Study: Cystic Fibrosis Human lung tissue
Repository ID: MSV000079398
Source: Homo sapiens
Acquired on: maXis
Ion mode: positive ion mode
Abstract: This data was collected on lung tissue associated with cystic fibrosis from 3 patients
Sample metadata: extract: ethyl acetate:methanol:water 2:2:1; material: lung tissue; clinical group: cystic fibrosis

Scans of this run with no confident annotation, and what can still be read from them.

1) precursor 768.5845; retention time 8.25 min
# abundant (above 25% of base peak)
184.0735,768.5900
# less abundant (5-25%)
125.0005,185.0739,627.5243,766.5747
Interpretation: Best ion formula, uncertain: C44H83NO7P+.

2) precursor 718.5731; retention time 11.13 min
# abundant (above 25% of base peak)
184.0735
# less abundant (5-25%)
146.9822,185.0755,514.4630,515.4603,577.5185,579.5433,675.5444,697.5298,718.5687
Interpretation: Likely the lipid PC O-32:1 (C40H80NO7P, [M+H]+).
Peaks: 515.4603 C31H64O3P+; 577.5185 C37H69O4+ (loss of C3H12NO3P); 718.5687 C40H81NO7P+ precursor

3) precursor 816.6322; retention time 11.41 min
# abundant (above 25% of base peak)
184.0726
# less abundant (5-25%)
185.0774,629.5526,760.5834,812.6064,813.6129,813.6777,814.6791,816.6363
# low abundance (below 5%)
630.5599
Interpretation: Best ion formula, uncertain: C45H88N2O8P+.

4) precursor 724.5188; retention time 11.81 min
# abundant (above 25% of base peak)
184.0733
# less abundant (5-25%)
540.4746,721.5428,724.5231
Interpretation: Best ion formula, uncertain: C39H76NNaO7P+. This ion alone may not settle the call.

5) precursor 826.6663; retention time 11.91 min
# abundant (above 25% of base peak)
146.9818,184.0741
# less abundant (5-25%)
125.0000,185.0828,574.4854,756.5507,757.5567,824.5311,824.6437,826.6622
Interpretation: C48H93NO7P+; most likely C48H92NO7P as [M+H]+. No structure assigned. Likely class: Glycerophospholipids. This scan alone may not settle the call.
Peaks: 574.4854 C36H64NO4+; 826.6622 C48H93NO7P+ precursor

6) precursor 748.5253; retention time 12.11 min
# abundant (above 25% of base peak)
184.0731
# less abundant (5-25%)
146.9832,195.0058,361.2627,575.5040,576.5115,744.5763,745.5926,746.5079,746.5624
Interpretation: Best ion formula, uncertain: C43H75NO7P+.
Peaks: 195.0058 C5H8O6P+; 575.5040 C37H67O4+ (loss of C6H8NO3P)

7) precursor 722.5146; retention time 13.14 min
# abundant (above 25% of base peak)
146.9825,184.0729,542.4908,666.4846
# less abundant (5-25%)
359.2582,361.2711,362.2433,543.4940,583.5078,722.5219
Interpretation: Best ion formula, uncertain: C41H73NO7P+.
Peaks: 359.2582 C23H35O3+; 361.2711 C23H37O3+; 362.2433 C18H37NO4P+; 542.4908 C36H64NO2+ (loss of C5H9O5P); 583.5078 C39H67O3+ (loss of C2H6NO4P); 666.4846 C38H69NO6P+ (loss of C3H4O)

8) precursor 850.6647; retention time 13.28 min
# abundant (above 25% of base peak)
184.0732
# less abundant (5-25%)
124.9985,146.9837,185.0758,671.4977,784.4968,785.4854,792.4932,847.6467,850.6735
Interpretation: C50H93NO7P+; most likely C50H92NO7P as [M+H]+. No structure assigned.
Peaks: 671.4977 C38H72O7P+ (loss of C12H21N); 850.6735 C50H93NO7P+ precursor

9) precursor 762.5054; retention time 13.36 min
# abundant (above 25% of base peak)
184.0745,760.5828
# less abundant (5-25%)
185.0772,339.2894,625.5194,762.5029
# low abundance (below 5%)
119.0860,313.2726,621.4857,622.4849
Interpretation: Best ion formula, uncertain: C41H74NNaO8P+. Likely class: Glycerophospholipids.
Peaks: 625.5194 C39H70NaO4+ (loss of C2H4NO4P); 762.5029 C41H74NNaO8P+ precursor

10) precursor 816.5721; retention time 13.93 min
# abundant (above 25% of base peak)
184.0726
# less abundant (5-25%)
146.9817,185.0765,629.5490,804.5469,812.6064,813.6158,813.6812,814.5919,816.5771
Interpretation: Tentatively the lipid PC 36:3;O2 (C44H82NO10P, [M+H]+).
Peaks: 629.5490 C41H73O4+ (loss of C3H10NO6P); 816.5771 C44H83NO10P+ precursor

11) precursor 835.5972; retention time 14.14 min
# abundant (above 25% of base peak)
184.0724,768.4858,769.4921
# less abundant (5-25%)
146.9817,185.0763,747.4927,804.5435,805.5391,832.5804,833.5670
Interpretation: Best ion formula, uncertain: C47H84N2O8P+. This ion alone may not settle the call.
Peaks: 747.4927 C43H72O8P+ (loss of C4H12N2)

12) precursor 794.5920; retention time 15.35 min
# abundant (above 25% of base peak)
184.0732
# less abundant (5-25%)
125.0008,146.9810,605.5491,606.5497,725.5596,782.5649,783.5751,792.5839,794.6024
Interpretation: Best ion formula, uncertain: C42H85NO10P+. This scan alone may not settle the call.
Peaks: 605.5491 C39H73O4+ (loss of C3H12NO6P)

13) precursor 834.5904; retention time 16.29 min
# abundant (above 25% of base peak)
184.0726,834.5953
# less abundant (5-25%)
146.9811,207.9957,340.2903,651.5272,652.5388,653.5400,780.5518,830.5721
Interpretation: Best ion formula, uncertain: C46H86NNaO8P+. This ion alone may not settle the call.
